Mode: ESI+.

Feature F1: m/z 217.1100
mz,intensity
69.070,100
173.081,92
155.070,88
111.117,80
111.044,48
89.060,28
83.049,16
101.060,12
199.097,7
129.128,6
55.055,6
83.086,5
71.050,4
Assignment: Small ions: 129.128 C8H17O+, 111.117 C8H15+, 83.086 C6H11+, 83.049 C5H7O+, 69.070 C5H9+, 55.055 C4H7+. Formula: undetermined. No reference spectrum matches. Observed at 445 s.

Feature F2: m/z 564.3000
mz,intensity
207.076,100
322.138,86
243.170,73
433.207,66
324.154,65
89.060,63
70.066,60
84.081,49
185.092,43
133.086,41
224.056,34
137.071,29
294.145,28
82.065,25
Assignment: [M+H]+ of C27H41N5O8; a weak lead is CCC(C)C1NC(=O)C2CCCCN2C(=O)C2CCCN2C(=O)CC(C(=O)O)NC(=O)C2CC(CCN2)OC1=O or something close to it. Confidence 0.50. Observed at 446 s.
Peaks: 433.207: C21H29N4O6+ loss of C6H13NO2 | 324.154: C15H22N3O5+ | 322.138: C15H20N3O5+ | 294.145: C14H20N3O4+ | 243.170: C12H23N2O3+ | 207.076: C10H11N2O3+ | 185.092: C8H13N2O3+ | 137.071: C7H9N2O+ | 84.081: C5H10N+ | 82.065: C5H8N+ | 70.066: C4H8N+
Possible structures for C27H41N5O8 [M+H]+ (probability): 0.23 CCC(C)C1NC(=O)C2CCCCN2C(=O)C2CCCN2C(=O)CC(C(=O)O)NC(=O)C2CC(CCN2)OC1=O | 0.77 something else

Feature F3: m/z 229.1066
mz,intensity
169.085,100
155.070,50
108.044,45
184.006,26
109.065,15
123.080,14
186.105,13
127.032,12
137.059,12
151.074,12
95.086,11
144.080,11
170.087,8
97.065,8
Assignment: C11H17O5+; most likely C11H16O5 as [M+H]+. No structure assigned. A better scan would help confirm this. Confidence 0.87. Observed at 446 s.
Peaks: 169.085: C9H13O3+ loss of C2H4O2 | 155.070: C8H11O3+ loss of C3H6O2 | 151.074: C9H11O2+ loss of C2H6O3 | 137.059: C8H9O2+ loss of C3H8O3 | 123.080: C8H11O+ loss of C3H6O4 | 109.065: C7H9O+ loss of C4H8O4 | 97.065: C6H9O+ loss of C5H8O4 | 95.086: C7H11+ loss of C4H6O5

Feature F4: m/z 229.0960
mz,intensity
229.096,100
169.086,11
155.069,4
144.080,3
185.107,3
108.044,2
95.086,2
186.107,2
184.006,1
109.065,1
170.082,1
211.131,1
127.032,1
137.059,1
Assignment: Losses from the precursor: CO2 to 185.107. Small ions: 144.080 C10H10N+, 109.065 C7H9O+, 108.044 C6H6NO+, 95.086 C7H11+. Formula: undetermined. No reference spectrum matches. Observed at 447 s.

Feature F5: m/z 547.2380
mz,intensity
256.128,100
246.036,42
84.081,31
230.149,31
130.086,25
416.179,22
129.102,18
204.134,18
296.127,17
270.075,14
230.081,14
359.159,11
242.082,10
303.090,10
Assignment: Small ions: 130.086 C6H12NO2+, 129.102 C6H13N2O+, 84.081 C5H10N+. Commonly read as 84.081 (lysine or pipecolate immonium), though other structures fit. Formula: undetermined. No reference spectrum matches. Observed at 448 s.

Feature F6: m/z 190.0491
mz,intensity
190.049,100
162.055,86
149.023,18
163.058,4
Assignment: C10H8NO3+; most likely C10H7NO3 as [M+H]+. No structure assigned. Confidence 0.88. Observed at 448 s.
Peaks: 190.049: C10H8NO3+ (precursor) | 162.055: C9H8NO2+ loss of CO | 149.023: C8H5O3+ loss of C2H3N
Possible structures for C10H7NO3 [M+H]+ (probability): 0.44 Kynurenic acid, O=C(O)c1cc(=O)c2ccccc2[nH]1 | 0.56 something else

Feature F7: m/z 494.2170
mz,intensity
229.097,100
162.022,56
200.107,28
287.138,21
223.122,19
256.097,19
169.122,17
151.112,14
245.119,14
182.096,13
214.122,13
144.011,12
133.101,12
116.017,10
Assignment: Best ion formula, uncertain: C20H36N3O9S+. A better scan would help confirm this. Confidence 0.73. Observed at 449 s.
Peaks: 229.097: C13H13N2O2+ | 223.122: C15H15N2+ | 214.122: C14H16NO+ | 200.107: C13H14NO+ | 169.122: C10H17O2+ | 162.022: C5H8NO3S+ | 151.112: C10H15O+ | 144.011: C5H6NO2S+ | 133.101: C10H13+ | 116.017: C4H6NOS+
Possible structures for C20H35N3O9S [M+H]+ (probability): 0.11 NC(CCC(=O)NC(CSC(CCCCCCCO)CC(=O)O)C(=O)NCC(=O)O)C(=O)O (in silico) | 0.89 something else

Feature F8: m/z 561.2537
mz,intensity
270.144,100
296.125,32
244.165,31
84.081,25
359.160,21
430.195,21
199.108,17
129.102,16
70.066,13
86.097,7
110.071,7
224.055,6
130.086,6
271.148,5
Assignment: Small ions: 130.086 C6H12NO2+, 129.102 C6H13N2O+, 86.097 C5H12N+, 84.081 C5H10N+, 70.066 C4H8N+. Commonly read as 84.081 (lysine or pipecolate immonium), though other structures fit. Formula: undetermined. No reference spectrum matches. Observed at 450 s.

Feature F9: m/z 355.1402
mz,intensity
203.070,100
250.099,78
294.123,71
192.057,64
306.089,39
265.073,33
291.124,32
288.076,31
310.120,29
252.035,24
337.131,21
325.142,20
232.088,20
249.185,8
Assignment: Losses from the precursor: H2O to 337.131, CH3NO to 310.120, CH2O2 + H2O to 291.124. Formula: undetermined. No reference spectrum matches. Observed at 451 s.

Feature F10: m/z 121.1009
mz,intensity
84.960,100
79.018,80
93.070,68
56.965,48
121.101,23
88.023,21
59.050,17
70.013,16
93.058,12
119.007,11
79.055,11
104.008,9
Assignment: The ion is C9H13+. A better scan would help confirm this. Much of the strong signal is not assigned to this ion. Observed at 451 s.

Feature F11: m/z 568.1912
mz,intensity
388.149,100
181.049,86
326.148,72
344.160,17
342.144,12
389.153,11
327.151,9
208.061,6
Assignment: Candidate ion formulas, none certain: C28H30N3O10+ (score 0.09, explains 94%). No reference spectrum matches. Observed at 451 s.

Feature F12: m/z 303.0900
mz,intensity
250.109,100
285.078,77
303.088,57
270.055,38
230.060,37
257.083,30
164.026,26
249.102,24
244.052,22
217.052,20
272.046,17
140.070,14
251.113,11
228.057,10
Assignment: Best ion formula, uncertain: C16H16ClN2O2+. A better scan would help confirm this. Confidence 0.62. Observed at 451 s.
Peaks: 303.088: C16H16ClN2O2+ (precursor) | 285.078: C16H14ClN2O+ loss of H2O | 272.046: C15H11ClNO2+ loss of CH5N | 270.055: C15H11ClN2O+• | 257.083: C15H14ClN2+ loss of CH2O2 | 250.109: C16H14N2O+• | 249.102: C16H13N2O+ loss of H3ClO | 244.052: C14H11ClNO+ loss of C2H5NO | 230.060: C13H11ClN2+• | 228.057: C14H11ClN+ loss of C2H5NO2 | 217.052: C12H10ClN2+ loss of C4H6O2 | 164.026: C9H7ClN+ loss of C7H9NO2 | 140.070: C7H10NO2+ loss of C9H6ClN
Possible structures for C16H15ClN2O2 [M+H]+ (probability): 0.26 8-Chlororugulovasine A, CNC1Cc2c[nH]c3c(Cl)ccc(c23)C12C=C(C)C(=O)O2 | 0.74 something else

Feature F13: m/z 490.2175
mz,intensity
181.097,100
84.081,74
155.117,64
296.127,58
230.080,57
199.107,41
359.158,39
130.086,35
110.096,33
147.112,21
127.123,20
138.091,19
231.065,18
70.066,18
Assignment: Small ions: 147.112 C6H15N2O2+, 130.086 C6H12NO2+, 127.123 C7H15N2+, 110.096 C7H12N+, 84.081 C5H10N+, 70.066 C4H8N+. Commonly read as 84.081 (lysine or pipecolate immonium), 70.066 (proline immonium), though other structures fit. Formula: undetermined. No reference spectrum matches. Observed at 452 s.

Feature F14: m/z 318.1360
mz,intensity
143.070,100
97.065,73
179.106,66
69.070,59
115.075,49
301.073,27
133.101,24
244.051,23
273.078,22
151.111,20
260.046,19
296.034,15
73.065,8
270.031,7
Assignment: Best ion formula, uncertain: C14H24NO5S+. Confidence 0.59. Observed at 452 s.
Peaks: 273.078: C12H17O5S+ loss of C2H7N | 179.106: C11H15O2+ loss of C3H9NO3S | 151.111: C10H15O+ loss of C4H9NO4S | 143.070: C7H11O3+ loss of C7H13NO2S | 133.101: C10H13+ loss of C4H11NO5S | 115.075: C6H11O2+ | 97.065: C6H9O+ | 73.065: C4H9O+ | 69.070: C5H9+

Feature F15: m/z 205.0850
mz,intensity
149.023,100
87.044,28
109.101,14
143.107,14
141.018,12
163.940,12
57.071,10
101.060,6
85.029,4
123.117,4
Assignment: Tentatively Monobutyl phthalate, CCCCOC(=O)c1ccccc1C(=O)O (C12H14O4, [M+H-H2O]+). Confidence 0.63. Observed at 453 s.
Peaks: 149.023: C8H5O3+ loss of C4H8 | 101.060: C5H9O2+ loss of C7H4O | 87.044: C4H7O2+ loss of C8H6O | 85.029: C4H5O2+ loss of C8H8O | 57.071: C4H9+ loss of C8H4O3
Possible structures for C12H14O4 [M+H-H2O]+ (probability): 0.63 Monobutyl phthalate, CCCCOC(=O)c1ccccc1C(=O)O | 0.37 something else

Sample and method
Organisms in the study include: Bacteria, Fungi
Mass spectrometer: Q Exactive Plus
Setting: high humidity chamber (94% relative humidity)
Material: building material coupon swab
Project: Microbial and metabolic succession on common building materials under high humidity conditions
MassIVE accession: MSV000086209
